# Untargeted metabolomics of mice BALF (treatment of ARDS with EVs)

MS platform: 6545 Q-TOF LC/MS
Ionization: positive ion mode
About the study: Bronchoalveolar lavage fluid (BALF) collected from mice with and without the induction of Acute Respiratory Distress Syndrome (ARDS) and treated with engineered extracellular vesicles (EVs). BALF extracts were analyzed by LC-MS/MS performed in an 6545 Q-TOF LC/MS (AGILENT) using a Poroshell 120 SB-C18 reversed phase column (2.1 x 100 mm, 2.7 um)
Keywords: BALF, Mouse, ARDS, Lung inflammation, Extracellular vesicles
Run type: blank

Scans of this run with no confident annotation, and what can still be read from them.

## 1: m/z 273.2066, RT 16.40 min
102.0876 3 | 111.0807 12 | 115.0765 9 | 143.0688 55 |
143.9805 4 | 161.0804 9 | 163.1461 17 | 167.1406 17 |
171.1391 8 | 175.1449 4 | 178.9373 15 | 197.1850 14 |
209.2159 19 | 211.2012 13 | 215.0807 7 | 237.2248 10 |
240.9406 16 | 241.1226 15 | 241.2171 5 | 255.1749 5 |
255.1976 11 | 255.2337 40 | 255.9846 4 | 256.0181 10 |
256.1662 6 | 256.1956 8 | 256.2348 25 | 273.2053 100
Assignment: C15H29O4+; most likely C15H28O4 as [M+H]+. No structure assigned.

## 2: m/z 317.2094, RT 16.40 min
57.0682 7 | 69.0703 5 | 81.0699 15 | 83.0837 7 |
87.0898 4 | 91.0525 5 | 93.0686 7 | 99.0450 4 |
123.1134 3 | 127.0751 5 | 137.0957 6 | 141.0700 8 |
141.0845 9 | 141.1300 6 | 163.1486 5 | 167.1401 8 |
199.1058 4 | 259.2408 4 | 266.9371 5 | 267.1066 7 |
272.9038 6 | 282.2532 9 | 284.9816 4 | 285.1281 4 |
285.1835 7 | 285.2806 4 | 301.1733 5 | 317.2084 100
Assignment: Tentative composition C18H30NaO3+.

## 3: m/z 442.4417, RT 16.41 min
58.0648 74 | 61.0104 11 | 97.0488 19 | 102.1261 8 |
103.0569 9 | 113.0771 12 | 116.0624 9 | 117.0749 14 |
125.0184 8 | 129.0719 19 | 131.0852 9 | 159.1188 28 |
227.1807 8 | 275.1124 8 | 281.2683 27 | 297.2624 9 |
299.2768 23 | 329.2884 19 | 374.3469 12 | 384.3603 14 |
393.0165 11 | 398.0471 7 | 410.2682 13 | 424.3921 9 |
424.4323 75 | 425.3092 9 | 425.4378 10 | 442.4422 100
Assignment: Losses from the precursor: H2O to 424.4323. Low-mass fragments fit 58.0648 C3H8N+.

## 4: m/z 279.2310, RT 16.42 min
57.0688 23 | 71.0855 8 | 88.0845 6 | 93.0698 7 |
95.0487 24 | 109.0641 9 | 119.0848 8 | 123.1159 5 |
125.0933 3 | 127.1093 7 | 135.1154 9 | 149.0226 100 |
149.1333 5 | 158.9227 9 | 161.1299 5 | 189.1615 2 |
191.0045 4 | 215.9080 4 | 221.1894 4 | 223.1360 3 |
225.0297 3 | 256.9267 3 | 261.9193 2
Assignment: Tentative composition C16H32NaO2+. Another ion of the same compound would help confirm this. Much of the strong signal is not assigned to this ion.

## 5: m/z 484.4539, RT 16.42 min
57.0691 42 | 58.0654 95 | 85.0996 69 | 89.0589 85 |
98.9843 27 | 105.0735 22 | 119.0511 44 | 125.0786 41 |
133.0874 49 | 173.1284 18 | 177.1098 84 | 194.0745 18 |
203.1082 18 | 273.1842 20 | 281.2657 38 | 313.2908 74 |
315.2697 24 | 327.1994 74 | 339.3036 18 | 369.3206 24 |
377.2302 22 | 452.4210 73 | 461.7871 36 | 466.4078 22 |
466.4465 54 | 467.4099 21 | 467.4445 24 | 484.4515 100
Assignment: Low-mass fragments fit 89.0589 C4H9O2+, 58.0654 C3H8N+, 57.0691 C4H9+. Often a marker: 89.0589 (polyethylene glycol unit); isomers are possible.

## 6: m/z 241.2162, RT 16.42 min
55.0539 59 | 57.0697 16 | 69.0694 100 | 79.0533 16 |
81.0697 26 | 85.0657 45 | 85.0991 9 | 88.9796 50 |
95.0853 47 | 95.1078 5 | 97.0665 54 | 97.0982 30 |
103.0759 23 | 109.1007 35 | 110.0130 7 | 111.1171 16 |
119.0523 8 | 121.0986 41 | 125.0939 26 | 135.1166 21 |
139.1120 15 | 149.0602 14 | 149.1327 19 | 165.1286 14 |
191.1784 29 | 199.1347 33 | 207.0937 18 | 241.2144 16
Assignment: C15H29O2+; most likely C15H28O2 as [M+H]+. No structure assigned.
Peak assignments: 55.0539 C4H7+; 57.0697 C4H9+; 69.0694 C5H9+; 79.0533 C6H7+; 81.0697 C6H9+; 85.0657 C5H9O+; 95.0853 C7H11+; 103.0759 C5H11O2+; 109.1007 C8H13+; 111.1171 C8H15+; 139.1120 C9H15O+; 191.1784 C14H23+ (loss of CH6O2); 241.2144 precursor

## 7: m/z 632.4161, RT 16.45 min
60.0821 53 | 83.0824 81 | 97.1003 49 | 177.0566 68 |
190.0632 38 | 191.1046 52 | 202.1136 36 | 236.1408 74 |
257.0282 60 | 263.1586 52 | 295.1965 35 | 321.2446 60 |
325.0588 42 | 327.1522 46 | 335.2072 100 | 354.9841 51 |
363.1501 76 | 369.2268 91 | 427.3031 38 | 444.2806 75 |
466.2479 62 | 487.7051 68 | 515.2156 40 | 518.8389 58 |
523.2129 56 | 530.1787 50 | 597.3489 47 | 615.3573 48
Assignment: Low-mass fragments fit 97.1003 C7H13+, 60.0821 C3H10N+.

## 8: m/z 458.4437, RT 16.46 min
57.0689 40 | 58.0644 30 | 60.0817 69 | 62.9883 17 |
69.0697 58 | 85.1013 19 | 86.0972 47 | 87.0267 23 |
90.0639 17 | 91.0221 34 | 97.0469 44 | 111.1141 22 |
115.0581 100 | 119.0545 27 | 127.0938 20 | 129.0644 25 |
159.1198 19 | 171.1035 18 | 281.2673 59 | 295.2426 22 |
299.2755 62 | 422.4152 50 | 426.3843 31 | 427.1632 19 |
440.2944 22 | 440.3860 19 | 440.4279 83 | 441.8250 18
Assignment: Low-mass fragments fit 86.0972 C5H12N+, 85.1013 C6H13+, 69.0697 C5H9+, 60.0817 C3H10N+, 58.0644 C3H8N+, 57.0689 C4H9+. Often a marker: 86.0972 (leucine or isoleucine immonium); isomers are possible.

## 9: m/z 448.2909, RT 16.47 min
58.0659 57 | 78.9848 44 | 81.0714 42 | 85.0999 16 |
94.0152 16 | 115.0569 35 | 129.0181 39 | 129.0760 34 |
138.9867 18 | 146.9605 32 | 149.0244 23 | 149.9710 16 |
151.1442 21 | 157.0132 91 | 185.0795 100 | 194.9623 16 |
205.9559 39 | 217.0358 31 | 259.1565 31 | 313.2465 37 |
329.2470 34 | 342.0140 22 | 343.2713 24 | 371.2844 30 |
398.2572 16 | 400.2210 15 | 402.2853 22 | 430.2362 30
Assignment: Losses from the precursor: CH2O2 to 402.2853. Low-mass fragments fit 58.0659 C3H8N+.

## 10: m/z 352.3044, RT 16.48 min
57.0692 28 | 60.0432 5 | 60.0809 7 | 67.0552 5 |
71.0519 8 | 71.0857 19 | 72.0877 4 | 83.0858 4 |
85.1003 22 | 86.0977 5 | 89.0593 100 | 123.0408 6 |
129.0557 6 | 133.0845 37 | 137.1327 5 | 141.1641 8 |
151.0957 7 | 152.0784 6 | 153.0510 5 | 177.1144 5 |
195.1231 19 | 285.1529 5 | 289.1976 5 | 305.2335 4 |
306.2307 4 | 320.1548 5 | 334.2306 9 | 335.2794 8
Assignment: Tentatively 2-[2-[2-(2-decoxyethoxy)ethoxy]ethoxy]ethanol, CCCCCCCCCCOCCOCCOCCOCCO or a related isomer (C18H38O5, [M+NH4]+). Class: Organooxygen compounds.
Peak assignments: 57.0692 C4H9+; 67.0552 C5H7+; 71.0857 C5H11+; 83.0858 C6H11+; 85.1003 C6H13+; 129.0557 C6H9O3+; 137.1327 C10H17+; 141.1641 C10H21+; 151.0957 C6H15O4+; 195.1231 C8H19O5+; 335.2794 C18H39O5+ (loss of NH3)
Chance of each structure for C18H38O5 [M+NH4]+: 2-[2-[2-(2-decoxyethoxy)ethoxy]ethoxy]ethanol, CCCCCCCCCCOCCOCCOCCOCCO, p=54%; 2-[2-[2-[2-(8-methylnonoxy)ethoxy]ethoxy]ethoxy]ethanol, CC(C)CCCCCCCOCCOCCOCCOCCO, p=8%; not listed, p=38%

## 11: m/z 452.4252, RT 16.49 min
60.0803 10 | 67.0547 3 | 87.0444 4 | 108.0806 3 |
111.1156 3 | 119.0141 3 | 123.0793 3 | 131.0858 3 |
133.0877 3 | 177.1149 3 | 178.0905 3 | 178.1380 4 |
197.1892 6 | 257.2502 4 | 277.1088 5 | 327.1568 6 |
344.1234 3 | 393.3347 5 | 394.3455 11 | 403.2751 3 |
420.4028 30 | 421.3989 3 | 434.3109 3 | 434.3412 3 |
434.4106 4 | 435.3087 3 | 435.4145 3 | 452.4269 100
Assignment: Low-mass fragments fit 131.0858 C10H11+, 108.0806 C7H10N+, 87.0444 C4H7O2+, 67.0547 C5H7+, 60.0803 C3H10N+.

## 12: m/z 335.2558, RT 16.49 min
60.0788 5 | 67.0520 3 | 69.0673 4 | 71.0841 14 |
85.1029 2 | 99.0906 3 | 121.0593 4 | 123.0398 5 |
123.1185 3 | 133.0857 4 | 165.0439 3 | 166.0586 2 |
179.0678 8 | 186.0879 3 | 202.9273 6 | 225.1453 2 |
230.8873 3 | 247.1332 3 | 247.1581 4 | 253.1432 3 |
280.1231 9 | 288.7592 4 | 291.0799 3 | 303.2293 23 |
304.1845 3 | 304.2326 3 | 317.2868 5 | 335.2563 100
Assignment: Losses from the precursor: CH4O to 303.2293. Low-mass fragments fit 99.0906 C5H11N2+.

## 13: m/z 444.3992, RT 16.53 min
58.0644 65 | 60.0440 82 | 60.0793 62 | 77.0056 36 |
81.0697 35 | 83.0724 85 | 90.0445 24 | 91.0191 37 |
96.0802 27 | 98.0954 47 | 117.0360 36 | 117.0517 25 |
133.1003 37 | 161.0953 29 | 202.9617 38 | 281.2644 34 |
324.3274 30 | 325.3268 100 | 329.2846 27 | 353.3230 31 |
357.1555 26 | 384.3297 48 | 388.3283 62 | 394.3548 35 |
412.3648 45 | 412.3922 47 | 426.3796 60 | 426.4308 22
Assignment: Low-mass fragments fit 98.0954 C6H12N+, 81.0697 C6H9+, 60.0440 C2H6NO+, 58.0644 C3H8N+.

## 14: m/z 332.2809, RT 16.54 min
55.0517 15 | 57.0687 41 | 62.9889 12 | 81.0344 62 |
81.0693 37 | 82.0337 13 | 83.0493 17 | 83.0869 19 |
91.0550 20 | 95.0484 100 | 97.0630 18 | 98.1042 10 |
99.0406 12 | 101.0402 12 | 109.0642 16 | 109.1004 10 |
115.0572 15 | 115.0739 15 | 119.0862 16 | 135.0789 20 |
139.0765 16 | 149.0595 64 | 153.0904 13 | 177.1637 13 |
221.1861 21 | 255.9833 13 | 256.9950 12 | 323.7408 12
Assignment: Tentative composition C18H38NO4+.
Peak assignments: 57.0687 C4H9+; 81.0344 C5H5O+; 81.0693 C6H9+; 83.0493 C5H7O+; 83.0869 C6H11+; 91.0550 C7H7+; 95.0484 C6H7O+; 109.0642 C7H9O+; 109.1004 C8H13+; 119.0862 C9H11+; 139.0765 C8H11O2+; 153.0904 C9H13O2+; 177.1637 C13H21+

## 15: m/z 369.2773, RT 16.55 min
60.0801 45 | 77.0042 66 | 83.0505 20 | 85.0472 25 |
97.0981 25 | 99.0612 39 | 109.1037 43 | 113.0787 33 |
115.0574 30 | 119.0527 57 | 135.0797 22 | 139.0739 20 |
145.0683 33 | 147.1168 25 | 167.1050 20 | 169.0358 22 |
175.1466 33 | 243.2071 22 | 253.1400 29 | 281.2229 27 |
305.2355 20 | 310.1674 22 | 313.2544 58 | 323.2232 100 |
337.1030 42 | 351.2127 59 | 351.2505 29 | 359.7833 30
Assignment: Low-mass fragments fit 147.1168 C11H15+, 83.0505 C5H7O+, 60.0801 C3H10N+.

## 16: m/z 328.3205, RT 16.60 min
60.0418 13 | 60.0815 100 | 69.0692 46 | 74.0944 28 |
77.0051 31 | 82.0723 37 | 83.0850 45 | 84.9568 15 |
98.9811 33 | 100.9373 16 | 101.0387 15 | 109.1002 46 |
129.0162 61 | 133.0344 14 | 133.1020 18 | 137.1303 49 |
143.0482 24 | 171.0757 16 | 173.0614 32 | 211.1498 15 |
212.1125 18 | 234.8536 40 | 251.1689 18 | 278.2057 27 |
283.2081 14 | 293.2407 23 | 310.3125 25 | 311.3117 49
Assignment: Low-mass fragments fit 101.0387 C8H5+, 83.0850 C6H11+, 69.0692 C5H9+, 60.0815 C3H10N+.

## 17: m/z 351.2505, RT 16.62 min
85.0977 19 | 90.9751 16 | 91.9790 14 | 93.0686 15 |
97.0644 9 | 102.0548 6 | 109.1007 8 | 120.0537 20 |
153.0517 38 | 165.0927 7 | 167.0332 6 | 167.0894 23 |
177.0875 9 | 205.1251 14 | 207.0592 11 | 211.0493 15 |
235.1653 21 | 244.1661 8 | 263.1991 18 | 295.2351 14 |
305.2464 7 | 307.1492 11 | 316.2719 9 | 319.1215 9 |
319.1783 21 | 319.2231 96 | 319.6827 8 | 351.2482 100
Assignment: Losses from the precursor: CH4O to 319.2231. Low-mass fragments fit 102.0548 C4H8NO2+.

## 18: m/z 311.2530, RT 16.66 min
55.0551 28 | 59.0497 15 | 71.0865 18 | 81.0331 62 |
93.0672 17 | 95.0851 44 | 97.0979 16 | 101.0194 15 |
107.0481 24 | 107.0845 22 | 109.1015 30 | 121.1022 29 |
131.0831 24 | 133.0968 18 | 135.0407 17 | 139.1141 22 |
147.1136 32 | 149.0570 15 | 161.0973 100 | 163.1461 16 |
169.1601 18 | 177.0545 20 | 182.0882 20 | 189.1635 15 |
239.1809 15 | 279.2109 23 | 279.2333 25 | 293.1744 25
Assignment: Low-mass fragments fit 121.1022 C9H13+, 109.1015 C8H13+, 71.0865 C5H11+, 59.0497 C3H7O+, 55.0551 C4H7+.

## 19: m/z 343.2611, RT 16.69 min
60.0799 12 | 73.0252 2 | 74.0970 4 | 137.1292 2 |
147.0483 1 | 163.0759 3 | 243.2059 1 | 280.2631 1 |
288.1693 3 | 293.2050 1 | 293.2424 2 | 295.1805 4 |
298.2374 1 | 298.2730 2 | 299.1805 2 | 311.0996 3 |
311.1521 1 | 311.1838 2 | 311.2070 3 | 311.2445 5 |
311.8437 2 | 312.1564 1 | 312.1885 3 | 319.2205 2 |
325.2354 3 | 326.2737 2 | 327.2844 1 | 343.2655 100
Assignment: Candidate ion formulas, none certain: C18H35N2O4+ (score 0.57, explains 37%). If right, neutral C18H34N2O4, [M+H]+. If C18H35N2O4+: fragment formulas: 298.2374 C17H32NO3+, 293.2424 C14H33N2O4+, 243.2059 C13H27N2O2+, 163.0759 C10H11O2+, 74.0970 C4H12N+, 60.0799 C3H10N+.
